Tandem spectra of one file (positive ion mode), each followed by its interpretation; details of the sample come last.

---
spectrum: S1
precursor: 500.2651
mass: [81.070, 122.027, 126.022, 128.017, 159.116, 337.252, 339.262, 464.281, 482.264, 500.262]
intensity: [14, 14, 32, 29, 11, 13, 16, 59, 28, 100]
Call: By mass alone: 159.116 C12H15+, 81.070 C6H9+. Formula: undetermined. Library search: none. Retention time: 12.1 min.

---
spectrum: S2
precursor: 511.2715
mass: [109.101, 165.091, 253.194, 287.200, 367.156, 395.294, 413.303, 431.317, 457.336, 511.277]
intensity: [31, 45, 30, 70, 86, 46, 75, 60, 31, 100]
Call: Losses from the precursor: SO3 to 431.317. By mass alone: 109.101 C8H13+. Formula: undetermined. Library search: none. Retention time: 12.1 min.

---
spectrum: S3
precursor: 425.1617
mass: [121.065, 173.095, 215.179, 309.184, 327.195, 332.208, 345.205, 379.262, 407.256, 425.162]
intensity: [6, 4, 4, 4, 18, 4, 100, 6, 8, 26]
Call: Losses from the precursor: SO3 to 345.205. By mass alone: 121.065 C8H9O+. Formula: undetermined. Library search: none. Retention time: 12.1 min.

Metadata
Sample origin: Homo sapiens
Method: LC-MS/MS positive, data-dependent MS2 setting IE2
Material: meconium
Project: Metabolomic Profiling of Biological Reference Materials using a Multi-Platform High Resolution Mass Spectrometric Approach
